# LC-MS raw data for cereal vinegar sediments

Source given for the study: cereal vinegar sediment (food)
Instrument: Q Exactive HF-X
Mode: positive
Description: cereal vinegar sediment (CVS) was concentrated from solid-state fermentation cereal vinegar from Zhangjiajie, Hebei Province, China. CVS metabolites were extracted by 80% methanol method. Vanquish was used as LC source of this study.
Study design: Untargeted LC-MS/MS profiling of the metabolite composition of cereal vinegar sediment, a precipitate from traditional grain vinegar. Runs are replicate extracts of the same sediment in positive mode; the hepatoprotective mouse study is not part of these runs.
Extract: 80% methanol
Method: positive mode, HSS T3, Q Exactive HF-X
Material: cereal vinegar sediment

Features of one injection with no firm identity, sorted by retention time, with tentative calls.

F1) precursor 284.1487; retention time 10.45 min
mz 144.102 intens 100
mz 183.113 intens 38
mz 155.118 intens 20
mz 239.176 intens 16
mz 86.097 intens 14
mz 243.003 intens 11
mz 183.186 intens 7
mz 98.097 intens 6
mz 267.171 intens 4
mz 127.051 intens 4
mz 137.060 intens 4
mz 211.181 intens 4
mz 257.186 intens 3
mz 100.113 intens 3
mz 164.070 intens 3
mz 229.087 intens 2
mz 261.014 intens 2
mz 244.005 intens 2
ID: Small ions: 155.118 C8H15N2O+, 144.102 C7H14NO2+, 98.097 C6H12N+, 86.097 C5H12N+. No confident formula. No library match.

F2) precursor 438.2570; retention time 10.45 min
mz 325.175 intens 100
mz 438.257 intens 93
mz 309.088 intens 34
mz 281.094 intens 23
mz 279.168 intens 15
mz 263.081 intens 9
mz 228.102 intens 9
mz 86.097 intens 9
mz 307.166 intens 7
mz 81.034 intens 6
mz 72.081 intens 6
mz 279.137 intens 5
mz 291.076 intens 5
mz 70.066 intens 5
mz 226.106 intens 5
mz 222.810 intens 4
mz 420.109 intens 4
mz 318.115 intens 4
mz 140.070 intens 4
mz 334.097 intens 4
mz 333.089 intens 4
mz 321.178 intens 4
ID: Small ions: 86.097 C5H12N+, 81.034 C5H5O+, 72.081 C4H10N+. No confident formula. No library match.

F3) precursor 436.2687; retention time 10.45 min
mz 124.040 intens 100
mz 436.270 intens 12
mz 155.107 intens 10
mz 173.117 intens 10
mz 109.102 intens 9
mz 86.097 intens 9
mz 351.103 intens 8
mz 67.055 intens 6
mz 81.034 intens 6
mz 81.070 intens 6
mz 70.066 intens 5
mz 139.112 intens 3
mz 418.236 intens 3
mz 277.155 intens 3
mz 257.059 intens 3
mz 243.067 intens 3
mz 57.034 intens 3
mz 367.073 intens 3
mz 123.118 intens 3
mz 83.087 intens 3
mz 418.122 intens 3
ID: Tentative formulas, best first: C24H38NO6+, score 0.73. Assuming C24H38NO6+: fragments: 173.117 C9H17O3+, 155.107 C9H15O2+, 109.102 C8H13+, 81.070 C6H9+, 81.034 C5H5O+, 67.055 C5H7+. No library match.

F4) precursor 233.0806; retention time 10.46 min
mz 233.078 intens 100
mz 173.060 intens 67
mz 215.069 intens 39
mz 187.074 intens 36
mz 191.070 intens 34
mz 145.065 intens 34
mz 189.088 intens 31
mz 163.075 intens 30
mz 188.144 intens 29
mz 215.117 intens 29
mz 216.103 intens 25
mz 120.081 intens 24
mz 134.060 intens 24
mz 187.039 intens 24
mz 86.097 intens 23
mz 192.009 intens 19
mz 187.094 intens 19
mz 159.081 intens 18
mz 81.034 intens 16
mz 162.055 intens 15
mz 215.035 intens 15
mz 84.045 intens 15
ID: Mass differences fit C2H2O to 191.070, C2H6O to 187.039, C2H4O2 to 173.060, C2H2O3 to 159.081. Small ions: 86.097 C5H12N+, 84.045 C4H6NO+, 81.034 C5H5O+. Possible markers: 86.097 (leucine or isoleucine immonium), 84.045 (glutamate or glutamine fragment). No confident formula. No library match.

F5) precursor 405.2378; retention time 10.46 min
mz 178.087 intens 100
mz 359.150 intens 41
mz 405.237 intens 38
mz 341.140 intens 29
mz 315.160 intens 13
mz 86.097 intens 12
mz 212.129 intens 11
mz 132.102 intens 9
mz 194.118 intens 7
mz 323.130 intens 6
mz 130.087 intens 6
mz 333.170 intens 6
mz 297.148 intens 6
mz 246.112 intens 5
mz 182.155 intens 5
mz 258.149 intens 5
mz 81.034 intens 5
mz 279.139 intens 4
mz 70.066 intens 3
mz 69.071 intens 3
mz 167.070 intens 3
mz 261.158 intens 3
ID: Small ions: 132.102 C6H14NO2+, 130.087 C6H12NO2+, 86.097 C5H12N+. No confident formula. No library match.

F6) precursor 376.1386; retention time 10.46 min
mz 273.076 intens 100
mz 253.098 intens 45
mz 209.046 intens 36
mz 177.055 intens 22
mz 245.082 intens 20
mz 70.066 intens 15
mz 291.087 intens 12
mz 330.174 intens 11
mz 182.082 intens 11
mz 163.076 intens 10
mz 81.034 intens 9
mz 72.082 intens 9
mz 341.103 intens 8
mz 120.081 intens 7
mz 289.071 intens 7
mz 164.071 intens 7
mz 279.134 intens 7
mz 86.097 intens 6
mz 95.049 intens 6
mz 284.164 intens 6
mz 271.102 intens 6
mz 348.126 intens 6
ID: Ion formula probably C19H22NO7+. (p = 0.81).
Fragment ions: 341.103 = C19H17O6+; 291.087 = C15H15O6+; 289.071 = C15H13O6+; 273.076 = C15H13O5+; 245.082 = C14H13O4+; 209.046 = C10H9O5+; 182.082 = C9H12NO3+; 177.055 = C10H9O3+; 164.071 = C9H10NO2+; 163.076 = C10H11O2+; 120.081 = C8H10N+; 95.049 = C6H7O+; 86.097 = C5H12N+; 81.034 = C5H5O+; 72.082 = C4H10N+; 70.066 = C4H8N+

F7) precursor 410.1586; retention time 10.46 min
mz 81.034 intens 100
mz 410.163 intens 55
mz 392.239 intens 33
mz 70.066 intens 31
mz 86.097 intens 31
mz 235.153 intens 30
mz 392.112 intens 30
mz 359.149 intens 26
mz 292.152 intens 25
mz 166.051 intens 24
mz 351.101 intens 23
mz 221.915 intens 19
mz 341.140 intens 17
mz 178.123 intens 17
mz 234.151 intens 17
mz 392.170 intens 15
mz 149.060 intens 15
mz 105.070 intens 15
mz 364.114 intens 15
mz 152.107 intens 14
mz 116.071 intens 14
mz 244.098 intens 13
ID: Small ions: 152.107 C9H14NO+, 116.071 C5H10NO2+, 105.070 C8H9+, 86.097 C5H12N+, 81.034 C5H5O+, 70.066 C4H8N+. Possible markers: 86.097 (leucine or isoleucine immonium), 70.066 (proline immonium). No confident formula. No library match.

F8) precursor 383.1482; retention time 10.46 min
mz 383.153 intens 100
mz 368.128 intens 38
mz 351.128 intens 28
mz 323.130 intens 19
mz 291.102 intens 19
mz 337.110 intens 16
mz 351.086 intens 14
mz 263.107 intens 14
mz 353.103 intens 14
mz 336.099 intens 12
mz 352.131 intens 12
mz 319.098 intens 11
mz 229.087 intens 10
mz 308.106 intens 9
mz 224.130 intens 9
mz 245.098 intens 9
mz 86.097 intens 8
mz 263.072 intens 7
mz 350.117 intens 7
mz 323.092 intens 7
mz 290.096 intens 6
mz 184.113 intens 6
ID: Reads as metal adduct ion. (p = 0.57)

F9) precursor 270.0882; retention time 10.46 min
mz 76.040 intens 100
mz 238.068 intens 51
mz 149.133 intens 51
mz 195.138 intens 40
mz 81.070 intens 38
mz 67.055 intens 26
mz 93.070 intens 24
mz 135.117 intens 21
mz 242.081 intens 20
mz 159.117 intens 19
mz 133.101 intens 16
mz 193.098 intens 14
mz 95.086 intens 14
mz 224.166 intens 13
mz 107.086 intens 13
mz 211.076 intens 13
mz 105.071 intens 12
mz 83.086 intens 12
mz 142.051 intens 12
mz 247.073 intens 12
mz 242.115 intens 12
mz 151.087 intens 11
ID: Small ions: 149.133 C11H17+, 142.051 C6H8NO3+, 135.117 C10H15+, 133.101 C10H13+, 107.086 C8H11+, 105.071 C8H9+, 95.086 C7H11+, 93.070 C7H9+, 83.086 C6H11+, 81.070 C6H9+, 76.040 C2H6NO2+, 67.055 C5H7+. No confident formula. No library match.

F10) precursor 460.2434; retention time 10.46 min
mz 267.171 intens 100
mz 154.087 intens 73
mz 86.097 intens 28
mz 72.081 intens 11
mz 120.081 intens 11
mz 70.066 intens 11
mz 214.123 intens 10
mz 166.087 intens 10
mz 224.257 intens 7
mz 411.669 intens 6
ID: Tentative formulas, best first: C24H34N3O6+, score 0.58. Top candidate: [M+H]+ of C24H33N3O6. Assuming C24H34N3O6+: peaks explained: 267.171 C14H23N2O3+, 214.123 C14H16NO+, 166.087 C9H12NO2+, 154.087 C8H12NO2+, 120.081 C8H10N+, 86.097 C5H12N+, 72.081 C4H10N+, 70.066 C4H8N+. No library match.

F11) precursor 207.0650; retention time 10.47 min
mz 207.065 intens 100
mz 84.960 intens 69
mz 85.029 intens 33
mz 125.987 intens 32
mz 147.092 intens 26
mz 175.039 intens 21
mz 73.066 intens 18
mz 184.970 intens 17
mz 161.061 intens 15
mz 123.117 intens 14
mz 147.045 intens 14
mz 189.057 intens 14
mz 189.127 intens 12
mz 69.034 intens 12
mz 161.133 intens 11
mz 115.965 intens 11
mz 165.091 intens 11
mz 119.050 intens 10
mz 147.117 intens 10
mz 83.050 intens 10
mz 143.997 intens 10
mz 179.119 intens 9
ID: Mass differences fit H2O to 189.057, CH4O to 175.039, CH2O2 to 161.061, C2H4O2 to 147.045. Small ions: 85.029 C4H5O2+, 83.050 C5H7O+, 73.066 C4H9O+, 69.034 C4H5O+. No confident formula. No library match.

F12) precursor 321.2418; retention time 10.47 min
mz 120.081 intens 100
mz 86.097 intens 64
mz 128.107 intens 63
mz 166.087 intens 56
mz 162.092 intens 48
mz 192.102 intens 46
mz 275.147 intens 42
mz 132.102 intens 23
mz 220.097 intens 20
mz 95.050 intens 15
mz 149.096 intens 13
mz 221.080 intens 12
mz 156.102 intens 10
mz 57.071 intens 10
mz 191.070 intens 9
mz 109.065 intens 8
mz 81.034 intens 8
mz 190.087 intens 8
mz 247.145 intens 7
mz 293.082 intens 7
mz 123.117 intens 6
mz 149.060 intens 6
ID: Small ions: 128.107 C7H14NO+, 123.117 C9H15+, 120.081 C8H10N+, 109.065 C7H9O+, 95.050 C6H7O+, 86.097 C5H12N+, 81.034 C5H5O+, 57.071 C4H9+. Possible markers: 120.081 (phenylalanine immonium), 86.097 (leucine or isoleucine immonium). No confident formula. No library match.

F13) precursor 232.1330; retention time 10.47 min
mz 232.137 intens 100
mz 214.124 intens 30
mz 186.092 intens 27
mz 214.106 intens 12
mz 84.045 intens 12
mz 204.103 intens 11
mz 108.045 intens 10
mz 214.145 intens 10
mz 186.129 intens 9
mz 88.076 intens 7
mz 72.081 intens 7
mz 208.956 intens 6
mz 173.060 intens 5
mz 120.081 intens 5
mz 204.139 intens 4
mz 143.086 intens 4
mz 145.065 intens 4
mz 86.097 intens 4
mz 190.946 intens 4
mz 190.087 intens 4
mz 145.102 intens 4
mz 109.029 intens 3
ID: Mass differences fit H2O to 214.124, C2H4 to 204.103, CH2O2 to 186.129, C2H6O to 186.092. Small ions: 145.102 C11H13+, 143.086 C11H11+, 120.081 C8H10N+, 109.029 C6H5O2+, 108.045 C6H6NO+, 88.076 C4H10NO+, 86.097 C5H12N+, 84.045 C4H6NO+, 72.081 C4H10N+. Possible markers: 120.081 (phenylalanine immonium), 84.045 (glutamate or glutamine fragment). No confident formula. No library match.

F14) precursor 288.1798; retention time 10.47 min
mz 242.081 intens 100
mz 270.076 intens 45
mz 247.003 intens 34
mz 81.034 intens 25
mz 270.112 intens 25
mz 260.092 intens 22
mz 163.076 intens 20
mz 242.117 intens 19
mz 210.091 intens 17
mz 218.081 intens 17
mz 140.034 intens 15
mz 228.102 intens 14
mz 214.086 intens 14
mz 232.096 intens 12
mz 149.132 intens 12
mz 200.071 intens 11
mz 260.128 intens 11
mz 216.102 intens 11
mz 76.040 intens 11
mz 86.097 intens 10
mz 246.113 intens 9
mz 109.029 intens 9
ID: Small ions: 86.097 C5H12N+, 81.034 C5H5O+, 76.040 C2H6NO2+. No confident formula. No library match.

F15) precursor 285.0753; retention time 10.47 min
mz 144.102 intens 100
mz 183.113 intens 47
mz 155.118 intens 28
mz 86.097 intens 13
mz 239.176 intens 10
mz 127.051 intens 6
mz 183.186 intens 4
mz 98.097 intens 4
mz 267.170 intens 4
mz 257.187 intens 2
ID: Small ions: 127.051 C5H7N2O2+, 86.097 C5H12N+. No confident formula. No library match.

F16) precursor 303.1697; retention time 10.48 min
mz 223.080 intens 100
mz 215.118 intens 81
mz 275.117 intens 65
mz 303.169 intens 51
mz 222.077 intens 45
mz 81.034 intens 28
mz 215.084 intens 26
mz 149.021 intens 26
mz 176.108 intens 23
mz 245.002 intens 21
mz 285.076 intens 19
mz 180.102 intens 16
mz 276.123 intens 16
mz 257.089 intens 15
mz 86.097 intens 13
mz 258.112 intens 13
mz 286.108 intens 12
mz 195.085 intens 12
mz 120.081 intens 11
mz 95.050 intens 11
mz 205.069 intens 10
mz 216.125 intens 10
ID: Small ions: 120.081 C8H10N+, 95.050 C6H7O+, 86.097 C5H12N+, 81.034 C5H5O+. No confident formula. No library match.

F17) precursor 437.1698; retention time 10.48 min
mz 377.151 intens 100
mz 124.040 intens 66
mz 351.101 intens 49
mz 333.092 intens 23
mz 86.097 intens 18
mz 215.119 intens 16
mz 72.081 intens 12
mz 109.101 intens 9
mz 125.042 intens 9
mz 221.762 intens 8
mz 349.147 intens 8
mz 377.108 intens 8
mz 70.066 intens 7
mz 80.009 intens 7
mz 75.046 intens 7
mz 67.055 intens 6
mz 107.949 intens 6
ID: Mass differences fit C2H4O2 to 377.151. Small ions: 124.040 C6H6NO2+, 109.101 C8H13+, 86.097 C5H12N+, 72.081 C4H10N+, 70.066 C4H8N+, 67.055 C5H7+. Possible markers: 86.097 (leucine or isoleucine immonium). Tentative formulas, best first: C16H29N4O8S+, score 0.15. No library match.

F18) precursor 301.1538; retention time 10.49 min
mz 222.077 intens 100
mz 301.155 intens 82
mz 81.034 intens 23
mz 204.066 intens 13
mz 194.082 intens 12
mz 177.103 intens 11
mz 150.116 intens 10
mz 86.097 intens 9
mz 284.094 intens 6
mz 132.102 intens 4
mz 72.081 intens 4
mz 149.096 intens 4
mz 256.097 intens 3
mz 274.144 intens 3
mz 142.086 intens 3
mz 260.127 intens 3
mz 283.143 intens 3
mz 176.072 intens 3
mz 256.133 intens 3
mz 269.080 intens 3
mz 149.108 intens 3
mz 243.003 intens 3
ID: Small ions: 86.097 C5H12N+, 81.034 C5H5O+. No confident formula. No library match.

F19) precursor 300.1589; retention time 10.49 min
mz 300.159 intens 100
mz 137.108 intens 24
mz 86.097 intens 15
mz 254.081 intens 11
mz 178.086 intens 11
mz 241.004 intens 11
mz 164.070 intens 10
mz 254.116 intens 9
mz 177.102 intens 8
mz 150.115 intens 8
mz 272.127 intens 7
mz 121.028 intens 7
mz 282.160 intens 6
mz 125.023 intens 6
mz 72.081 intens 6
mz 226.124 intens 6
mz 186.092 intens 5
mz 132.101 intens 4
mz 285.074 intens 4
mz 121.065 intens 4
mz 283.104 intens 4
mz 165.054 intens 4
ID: Small ions: 137.108 C8H13N2+, 121.065 C8H9O+, 86.097 C5H12N+, 72.081 C4H10N+. Possible markers: 86.097 (leucine or isoleucine immonium). No confident formula. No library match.

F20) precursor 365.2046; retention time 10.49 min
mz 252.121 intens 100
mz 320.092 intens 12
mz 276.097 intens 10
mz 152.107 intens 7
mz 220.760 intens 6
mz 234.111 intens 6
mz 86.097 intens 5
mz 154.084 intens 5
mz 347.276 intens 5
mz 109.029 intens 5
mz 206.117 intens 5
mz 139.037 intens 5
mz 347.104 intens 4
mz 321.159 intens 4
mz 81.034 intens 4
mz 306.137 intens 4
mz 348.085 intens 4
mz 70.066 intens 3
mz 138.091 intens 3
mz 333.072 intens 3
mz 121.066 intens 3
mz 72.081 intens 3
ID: Small ions: 109.029 C6H5O2+, 86.097 C5H12N+. No confident formula. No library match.

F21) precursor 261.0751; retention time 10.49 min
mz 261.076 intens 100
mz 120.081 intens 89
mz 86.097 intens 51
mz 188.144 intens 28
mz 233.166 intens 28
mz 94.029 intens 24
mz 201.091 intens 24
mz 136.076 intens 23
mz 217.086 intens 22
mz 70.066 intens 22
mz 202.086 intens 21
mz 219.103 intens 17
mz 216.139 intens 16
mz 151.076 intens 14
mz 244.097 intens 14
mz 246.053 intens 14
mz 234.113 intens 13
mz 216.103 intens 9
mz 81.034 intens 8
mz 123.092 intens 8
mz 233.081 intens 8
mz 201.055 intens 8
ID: Mass differences fit CO2 to 217.086. Small ions: 123.092 C7H11N2+, 94.029 C5H4NO+, 86.097 C5H12N+, 81.034 C5H5O+, 70.066 C4H8N+. Possible markers: 86.097 (leucine or isoleucine immonium), 70.066 (proline immonium). No confident formula. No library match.

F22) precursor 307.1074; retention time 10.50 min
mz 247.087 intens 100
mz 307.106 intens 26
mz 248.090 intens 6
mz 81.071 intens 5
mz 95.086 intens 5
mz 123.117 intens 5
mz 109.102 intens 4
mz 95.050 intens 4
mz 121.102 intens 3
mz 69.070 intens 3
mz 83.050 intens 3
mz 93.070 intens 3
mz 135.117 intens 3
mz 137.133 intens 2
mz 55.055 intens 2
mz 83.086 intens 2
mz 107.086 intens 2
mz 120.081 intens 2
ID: Ion formula probably C18H15N2O3+. This spectrum alone may not be enough to confirm it. (p = 0.66).
Fragment ions: 307.106 = C18H15N2O3+ (precursor); 247.087 = C16H11N2O+; 81.071 = C6H9+
